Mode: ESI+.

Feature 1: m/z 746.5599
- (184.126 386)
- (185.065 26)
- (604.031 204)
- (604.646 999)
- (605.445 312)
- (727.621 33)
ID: Tentative composition C41H79NO8P+. What was isolated is the M+2 isotope of that ion. Retention time: 1266 s.

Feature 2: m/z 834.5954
- (146.982 385) "C2H5NaO4P+"
- (184.073 24)
- (491.253 32)
- (629.550 227)
- (651.532 999)
- (775.524 560) "C43H77NaO8P+"
- (834.599 329) "C46H86NNaO8P+ precursor"
ID: Tentative composition C46H86NNaO8P+. Likely class: Glycerophospholipids. Retention time: 1269 s.

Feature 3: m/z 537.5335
- (253.264 71) "C16H33N2+"
- (254.248 321) "C16H32NO+"
- (271.275 103) "C16H35N2O+"
- (281.296 220) "C18H37N2+"
- (282.279 999) "C18H36NO+"
- (283.282 115)
- (299.306 357) "C18H39N2O+"
- (309.327 73) "C20H41N2+"
- (310.310 327) "C20H40NO+"
- (327.337 99) "C20H43N2O+"
ID: [M+H]+ of C34H68N2O2; a weak lead is N-[2-(hexadecanoylamino)ethyl]hexadecanamide, CCCCCCCCCCCCCCCC(=O)NCCNC(=O)CCCCCCCCCCCCCCC or something close to it. Retention time: 1273 s.
Candidates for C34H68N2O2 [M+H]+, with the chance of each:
N-[2-(hexadecanoylamino)ethyl]hexadecanamide, CCCCCCCCCCCCCCCC(=O)NCCNC(=O)CCCCCCCCCCCCCCC: 0.56
CCCCCCCCCCCCCCCCCC(=O)NCCNC(=O)CCCCCCCCCCCCC (in silico): 0.04
none of these: 0.40

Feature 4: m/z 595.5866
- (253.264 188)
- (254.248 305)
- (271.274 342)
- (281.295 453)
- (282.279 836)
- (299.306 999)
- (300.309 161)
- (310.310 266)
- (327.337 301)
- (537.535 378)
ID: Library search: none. Candidate ion formulas, none certain: C36H75N4O2+, score 0.15. Retention time: 1274 s.

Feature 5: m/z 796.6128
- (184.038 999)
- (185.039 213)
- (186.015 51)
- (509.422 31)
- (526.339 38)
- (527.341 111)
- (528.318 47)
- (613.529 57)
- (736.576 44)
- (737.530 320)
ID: Tentative composition C46H85NO7P+. What was isolated is the M+2 isotope of that ion. Retention time: 1279 s.

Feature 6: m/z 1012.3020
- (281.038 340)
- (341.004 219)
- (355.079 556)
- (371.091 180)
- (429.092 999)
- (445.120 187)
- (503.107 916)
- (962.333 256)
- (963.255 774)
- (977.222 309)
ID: Likely siloxane background ion. This scan alone may not settle the call. Retention time: 1283 s.

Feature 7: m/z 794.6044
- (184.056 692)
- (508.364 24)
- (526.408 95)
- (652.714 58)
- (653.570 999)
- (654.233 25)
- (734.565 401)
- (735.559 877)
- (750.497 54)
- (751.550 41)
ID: Composition C46H85NO7P+; not identified further. This scan alone may not settle the call. Retention time: 1286 s.

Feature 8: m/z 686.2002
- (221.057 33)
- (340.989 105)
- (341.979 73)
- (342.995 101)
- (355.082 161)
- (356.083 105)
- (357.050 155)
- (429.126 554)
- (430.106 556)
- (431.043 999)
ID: Likely siloxane background ion. This scan alone may not settle the call. Retention time: 1292 s.

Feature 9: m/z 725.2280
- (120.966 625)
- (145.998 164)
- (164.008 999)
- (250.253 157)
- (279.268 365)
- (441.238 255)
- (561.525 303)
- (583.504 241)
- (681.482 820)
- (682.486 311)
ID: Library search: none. No formula scored well. Retention time: 1295 s.

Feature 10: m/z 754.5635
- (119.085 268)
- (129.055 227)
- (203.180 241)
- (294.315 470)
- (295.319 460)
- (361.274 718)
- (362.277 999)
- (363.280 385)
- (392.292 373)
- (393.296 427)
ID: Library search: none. No formula scored well. Fragments with one fitting formula: 129.055 C6H9O3+, 119.085 C9H11+. Retention time: 1300 s.

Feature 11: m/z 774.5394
- (120.966 360)
- (164.008 506) "C2H8NNaO4P+"
- (184.074 999)
- (185.077 214)
- (307.300 206) "C21H39O+"
- (463.222 314) "C23H37NaO6P+"
- (611.540 98)
- (633.522 592)
- (731.499 714) "C41H73NaO7P+"
- (732.503 117)
ID: Tentative composition C43H78NNaO7P+. Likely class: Glycerophospholipids. This scan alone may not settle the call. Retention time: 1302 s.

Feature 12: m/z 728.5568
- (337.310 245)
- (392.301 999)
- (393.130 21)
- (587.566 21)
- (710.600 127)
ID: Tentative composition C41H79NO7P+. Retention time: 1314 s.

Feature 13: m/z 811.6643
- (184.134 999) "C10H18NO2+"
- (185.022 60) "C4H10O6P+"
- (628.628 49)
- (751.699 45)
- (752.632 291) "C45H87NO5P+"
- (753.579 83)
- (793.771 143)
- (794.736 101)
ID: Tentatively the lipid SM 42:3;O2 (C47H91N2O6P, [M+H]+). This scan alone may not settle the call. Retention time: 1317 s.

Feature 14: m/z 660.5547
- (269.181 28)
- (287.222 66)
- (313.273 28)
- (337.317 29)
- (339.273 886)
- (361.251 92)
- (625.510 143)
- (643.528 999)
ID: Tentative composition C41H74NO5+. Retention time: 1324 s.

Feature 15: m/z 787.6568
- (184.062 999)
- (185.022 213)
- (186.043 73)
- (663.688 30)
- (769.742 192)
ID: Tentative composition C45H90N2O6P+. What was isolated is the M+2 isotope of that ion. Retention time: 1331 s.

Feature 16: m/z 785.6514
- (184.014 999)
- (725.586 122) "C43H82O6P+"
- (726.576 55)
- (767.644 199) "C45H88N2O5P+"
ID: Probably SM 40:2;O2, C45H89N2O6P, as [M+H]+. Retention time: 1336 s.

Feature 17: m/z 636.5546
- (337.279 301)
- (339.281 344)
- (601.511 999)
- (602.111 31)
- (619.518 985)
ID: Tentative composition C39H74NO5+. This scan alone may not settle the call. Retention time: 1336 s.

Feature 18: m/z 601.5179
- (95.085 236) "C7H11+"
- (109.101 173) "C8H13+"
- (121.101 132) "C9H13+"
- (123.117 111) "C9H15+"
- (135.117 125) "C10H15+"
- (263.237 150) "C18H31O+"
- (265.253 87) "C18H33O+"
- (527.483 101) "C36H63O2+"
- (545.494 148) "C36H65O3+"
- (601.520 999) "C39H69O4+ precursor"
ID: Tentative composition C39H69O4+. Retention time: 1337 s.

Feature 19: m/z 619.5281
- (95.085 209) "C7H11+"
- (97.101 137) "C7H13+"
- (109.101 194) "C8H13+"
- (121.101 130) "C9H13+"
- (123.117 121) "C9H15+"
- (135.117 134) "C10H15+"
- (527.483 603) "C36H63O2+"
- (545.494 607) "C36H65O3+"
- (601.520 430) "C39H69O4+"
- (619.530 999) "C39H71O5+ precursor"
ID: C39H71O5+; most likely C39H70O5 as [M+H]+. No structure assigned. Retention time: 1340 s.

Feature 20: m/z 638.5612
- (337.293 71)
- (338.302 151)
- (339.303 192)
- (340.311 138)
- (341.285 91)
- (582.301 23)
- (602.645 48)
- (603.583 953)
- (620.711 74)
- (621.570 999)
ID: Tentative composition C39H74NO5+. What was isolated is the M+2 isotope of that ion. Retention time: 1341 s.

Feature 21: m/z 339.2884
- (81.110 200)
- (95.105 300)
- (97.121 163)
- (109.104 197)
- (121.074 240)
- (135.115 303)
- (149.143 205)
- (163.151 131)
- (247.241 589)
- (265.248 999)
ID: Tentative composition C21H39O3+. Much of the strong signal is not assigned to this ion. Retention time: 1342 s.

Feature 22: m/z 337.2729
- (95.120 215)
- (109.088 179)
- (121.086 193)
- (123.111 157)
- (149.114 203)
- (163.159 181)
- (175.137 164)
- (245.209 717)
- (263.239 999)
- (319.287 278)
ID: Tentative composition C21H37O3+. Much of the strong signal is not assigned to this ion. Retention time: 1342 s.

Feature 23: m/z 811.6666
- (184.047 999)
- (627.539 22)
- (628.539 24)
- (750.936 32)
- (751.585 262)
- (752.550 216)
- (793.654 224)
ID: Tentative composition C47H92N2O6P+. This scan alone may not settle the call. Retention time: 1343 s.

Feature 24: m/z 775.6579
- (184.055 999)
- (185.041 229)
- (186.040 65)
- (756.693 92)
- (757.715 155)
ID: Tentative composition C44H90N2O6P+. What was isolated is the M+2 isotope of that ion. Retention time: 1350 s.

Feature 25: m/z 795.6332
- (146.982 154) "C2H5NaO4P+"
- (572.577 25)
- (590.588 25)
- (612.569 999)
- (613.573 349)
- (736.561 436) "C41H80NNaO6P+"
- (737.565 171)
- (795.635 35) "C44H89N2NaO6P+ precursor"
ID: C44H89N2NaO6P+; most likely C44H89N2O6P as [M+Na]+. No structure assigned. Likely class: Sphingolipids. Retention time: 1351 s.

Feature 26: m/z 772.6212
- (146.982 23)
- (184.073 999) "C5H15NO4P+"
- (504.345 22)
- (566.558 31)
- (712.533 91)
- (772.621 123) "C44H87NO7P+ precursor"
ID: Tentatively the lipid PC O-36:2 (C44H86NO7P, [M+H]+). Retention time: 1353 s.

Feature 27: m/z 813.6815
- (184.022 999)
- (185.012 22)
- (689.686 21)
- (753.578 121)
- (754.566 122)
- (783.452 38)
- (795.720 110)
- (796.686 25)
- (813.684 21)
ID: Composition C47H94N2O6P+; not identified further. This scan alone may not settle the call. Much of the strong signal is not assigned to this ion. Retention time: 1354 s.

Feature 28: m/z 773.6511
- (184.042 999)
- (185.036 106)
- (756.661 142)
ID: Composition C44H90N2O6P+; not identified further. This scan alone may not settle the call. Retention time: 1358 s.

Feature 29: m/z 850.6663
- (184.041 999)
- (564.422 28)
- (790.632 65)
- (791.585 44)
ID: Composition C50H93NO7P+; not identified further. This scan alone may not settle the call. Retention time: 1365 s.

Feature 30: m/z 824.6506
- (184.013 999)
- (538.483 25)
- (683.615 22)
- (763.615 23)
- (764.646 163) "C47H89O5P+•"
- (765.605 68)
ID: Tentative composition C48H91NO7P+. This scan alone may not settle the call. Retention time: 1368 s.

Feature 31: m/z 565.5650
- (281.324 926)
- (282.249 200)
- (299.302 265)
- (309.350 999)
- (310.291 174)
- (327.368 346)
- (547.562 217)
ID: Composition C36H73N2O2+; not identified further. This scan alone may not settle the call. Much of the strong signal is not assigned to this ion. Retention time: 1368 s.

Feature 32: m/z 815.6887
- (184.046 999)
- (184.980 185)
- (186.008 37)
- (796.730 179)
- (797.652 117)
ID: Tentative composition C47H94N2O6P+. What was isolated is the M+2 isotope of that ion. Retention time: 1378 s.

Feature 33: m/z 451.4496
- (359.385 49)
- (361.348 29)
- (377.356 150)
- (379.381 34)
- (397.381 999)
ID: Tentative composition C30H59O2+. Another ion of the same compound would help confirm this. Much of the strong signal is not assigned to this ion. Retention time: 1378 s.

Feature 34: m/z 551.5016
- (95.085 346) "C7H11+"
- (97.101 109) "C7H13+"
- (109.101 251) "C8H13+"
- (111.117 44) "C8H15+"
- (123.117 157) "C9H15+"
- (137.133 84) "C10H17+"
- (151.148 33) "C11H19+"
- (221.227 45) "C16H29+"
- (239.237 237) "C16H31O+"
- (551.504 999) "C35H67O4+ precursor"
ID: Composition C35H67O4+; not identified further. Retention time: 1382 s.

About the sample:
Organism or sample type: Homo sapiens
Preparation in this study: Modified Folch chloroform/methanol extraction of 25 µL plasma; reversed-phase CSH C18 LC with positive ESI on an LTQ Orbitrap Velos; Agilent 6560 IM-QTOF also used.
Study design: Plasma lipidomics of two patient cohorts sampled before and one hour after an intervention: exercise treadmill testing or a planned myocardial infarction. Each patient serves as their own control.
Material: plasma
Extract: modified Folch chloroform/methanol
Method: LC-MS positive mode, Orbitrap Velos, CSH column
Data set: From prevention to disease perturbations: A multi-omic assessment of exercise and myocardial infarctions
